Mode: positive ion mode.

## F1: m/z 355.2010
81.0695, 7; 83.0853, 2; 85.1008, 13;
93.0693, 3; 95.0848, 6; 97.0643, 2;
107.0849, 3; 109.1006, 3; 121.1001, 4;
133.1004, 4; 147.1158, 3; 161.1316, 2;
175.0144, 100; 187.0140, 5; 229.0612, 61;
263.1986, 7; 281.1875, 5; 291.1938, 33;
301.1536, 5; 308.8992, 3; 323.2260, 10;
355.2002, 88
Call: Ion C19H32O4P+, likely [M+H]+ of C19H31O4P; structure open. This scan alone may not settle the call. Observed at 639 s.
Assigned peaks: 81.0695 C6H9+ | 85.1008 C6H13+ | 95.0848 C7H11+ | 175.0144 C6H8O4P+ | 187.0140 C7H8O4P+ | 229.0612 C10H14O4P+ | 301.1536 C15H26O4P+ (C4H6 lost) | 355.2002 C19H32O4P+ precursor

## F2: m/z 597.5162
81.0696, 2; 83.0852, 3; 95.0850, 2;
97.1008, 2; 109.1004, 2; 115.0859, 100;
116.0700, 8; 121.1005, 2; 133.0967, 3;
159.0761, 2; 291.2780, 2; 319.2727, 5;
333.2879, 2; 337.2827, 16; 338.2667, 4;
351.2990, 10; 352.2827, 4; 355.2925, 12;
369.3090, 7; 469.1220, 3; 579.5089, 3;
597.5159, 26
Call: Ion C35H69N2O5+, likely [M+H]+ of C35H68N2O5; structure open. Observed at 643 s.
Possible structures for C35H68N2O5 [M+H]+ (probability): CCCCCCCCCCCCC(CC(=O)NC(CCCN)C(=O)O)OC(=O)CCCCCCCCCCCC(C)C (in silico) 0.10 | CC(C)CCCCCCCCCCCC(=O)OC(CCCCCCCCCC(C)C)CC(=O)NC(CCCN)C(=O)O (in silico) 0.05 | CCCCCCCCCCCCCCC(=O)OC(CCCCCCC)CCCCCCC(=O)NC(CCCN)C(=O)O 0.03 | 5-amino-2-(9-undecanoyloxynonadecanoylamino)pentanoic acid, CCCCCCCCCCC(=O)OC(CCCCCCCCCC)CCCCCCCC(=O)NC(CCCN)C(=O)O 0.03 | none of these 0.79
Assigned peaks: 115.0859 C5H11N2O+ | 116.0700 C5H10NO2+ | 319.2727 C20H35N2O+ | 337.2827 C20H37N2O2+ | 338.2667 C20H36NO3+ | 351.2990 C21H39N2O2+ | 355.2925 C20H39N2O3+ | 369.3090 C21H41N2O3+ | 597.5159 C35H69N2O5+ precursor

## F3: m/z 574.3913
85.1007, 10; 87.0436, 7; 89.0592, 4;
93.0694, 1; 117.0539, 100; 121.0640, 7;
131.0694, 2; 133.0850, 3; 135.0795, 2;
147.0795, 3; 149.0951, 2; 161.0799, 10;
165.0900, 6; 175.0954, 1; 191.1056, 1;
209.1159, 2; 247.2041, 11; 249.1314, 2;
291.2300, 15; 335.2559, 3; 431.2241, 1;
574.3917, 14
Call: [M+NH4]+ of C30H52O9; a weak lead is CCCCCCCCCc1ccc(OCCOCCOCCOCCOCCOCCOCC(=O)OC)cc1 or something close to it. Observed at 649 s.
Possible structures for C30H52O9 [M+NH4]+ (probability): CCCCCCCCCc1ccc(OCCOCCOCCOCCOCCOCCOCC(=O)OC)cc1 0.41 | CCCCCCCCCc1ccc(OCCOCCOCCOCCOCCOCCOCCC(=O)O)cc1 0.19 | none of these 0.40
Assigned peaks: 85.1007 C6H13+ | 87.0436 C4H7O2+ | 117.0539 C5H9O3+ | 121.0640 C8H9O+ | 161.0799 C7H13O4+ | 165.0900 C10H13O2+ | 247.2041 C17H27O+ | 291.2300 C19H31O2+ | 574.3917 C30H56NO9+ precursor

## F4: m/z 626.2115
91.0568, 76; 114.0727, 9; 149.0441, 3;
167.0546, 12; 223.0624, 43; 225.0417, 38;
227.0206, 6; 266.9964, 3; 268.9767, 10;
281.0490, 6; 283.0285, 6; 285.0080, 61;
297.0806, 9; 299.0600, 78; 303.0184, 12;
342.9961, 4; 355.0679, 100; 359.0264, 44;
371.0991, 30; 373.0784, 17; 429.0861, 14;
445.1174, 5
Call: Likely siloxane background ion. Observed at 649 s.

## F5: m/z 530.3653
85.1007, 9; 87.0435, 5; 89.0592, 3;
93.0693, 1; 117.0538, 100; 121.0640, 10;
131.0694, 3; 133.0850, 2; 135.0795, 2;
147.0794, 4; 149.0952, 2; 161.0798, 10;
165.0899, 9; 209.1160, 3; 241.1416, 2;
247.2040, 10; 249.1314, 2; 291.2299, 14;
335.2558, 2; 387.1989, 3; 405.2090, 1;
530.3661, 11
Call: [M+NH4]+ of C28H48O8; a weak lead is CCCCCCCCCc1ccc(OCCOCCOCCOCCOCCOCC(=O)OC)cc1 or something close to it. Observed at 650 s.
Possible structures for C28H48O8 [M+NH4]+ (probability): CCCCCCCCCc1ccc(OCCOCCOCCOCCOCCOCC(=O)OC)cc1 0.27 | CCCCCCC(C)(C)c1ccc(OCCOCCOCCOCCOCCOCC(=O)OC)cc1 (in silico) 0.09 | none of these 0.64
Assigned peaks: 85.1007 C6H13+ | 87.0435 C4H7O2+ | 117.0538 C5H9O3+ | 121.0640 C8H9O+ | 161.0798 C7H13O4+ | 165.0899 C10H13O2+ | 247.2040 C17H27O+ | 291.2299 C19H31O2+ | 530.3661 C28H52NO8+ precursor

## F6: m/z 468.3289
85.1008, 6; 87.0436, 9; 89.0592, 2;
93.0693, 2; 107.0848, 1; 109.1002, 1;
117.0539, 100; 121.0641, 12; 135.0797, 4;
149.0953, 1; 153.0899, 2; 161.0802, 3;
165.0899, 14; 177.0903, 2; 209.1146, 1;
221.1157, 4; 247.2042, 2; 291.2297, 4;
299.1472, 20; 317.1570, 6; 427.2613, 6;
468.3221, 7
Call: Tentative composition C26H46NO6+. Another ion of the same compound would help confirm this. Observed at 652 s.
Assigned peaks: 85.1008 C6H13+ | 87.0436 C4H7O2+ | 117.0539 C5H9O3+ | 121.0641 C8H9O+ | 165.0899 C10H13O2+ | 221.1157 C13H17O3+ | 299.1472 C15H23O6+

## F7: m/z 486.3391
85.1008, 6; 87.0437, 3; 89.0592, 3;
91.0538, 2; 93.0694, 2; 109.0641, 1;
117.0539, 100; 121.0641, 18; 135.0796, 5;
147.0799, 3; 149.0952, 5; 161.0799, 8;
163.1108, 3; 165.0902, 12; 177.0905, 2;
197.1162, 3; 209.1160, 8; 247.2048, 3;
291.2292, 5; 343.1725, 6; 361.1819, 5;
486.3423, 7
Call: [M+NH4]+ of C26H44O7; a weak lead is CCCCCCCCCc1ccc(OCCOCCOCCOCCOCC(=O)OC)cc1 or something close to it. Observed at 657 s.
Assigned peaks: 85.1008 C6H13+ | 117.0539 C5H9O3+ | 121.0641 C8H9O+ | 135.0796 C9H11O+ | 149.0952 C10H13O+ | 161.0799 C7H13O4+ | 165.0902 C10H13O2+ | 209.1160 C12H17O3+ | 291.2292 C19H31O2+ | 343.1725 C17H27O7+ | 486.3423 C26H48NO7+ precursor

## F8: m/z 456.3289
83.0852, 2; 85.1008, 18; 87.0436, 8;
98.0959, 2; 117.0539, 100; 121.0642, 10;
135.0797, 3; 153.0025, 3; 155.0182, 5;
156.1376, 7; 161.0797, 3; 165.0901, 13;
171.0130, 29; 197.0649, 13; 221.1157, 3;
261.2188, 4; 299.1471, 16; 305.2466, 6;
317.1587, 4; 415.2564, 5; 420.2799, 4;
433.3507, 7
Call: Ion C25H46NO6+, likely [M+NH4]+ of C25H42O6; structure open. Observed at 660 s.
Assigned peaks: 85.1008 C6H13+ | 87.0436 C4H7O2+ | 117.0539 C5H9O3+ | 121.0642 C8H9O+ | 156.1376 C9H18NO+ | 165.0901 C10H13O2+ | 261.2188 C18H29O+ | 299.1471 C15H23O6+

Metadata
Source given for the study: environmental samples
Acquired on: Q Exactive
Material: seawater dissolved organic matter
Extract: PPL solid-phase extraction
Bloom: 3
Setting: BEAST 2018 mesocosm experiment
Dataset: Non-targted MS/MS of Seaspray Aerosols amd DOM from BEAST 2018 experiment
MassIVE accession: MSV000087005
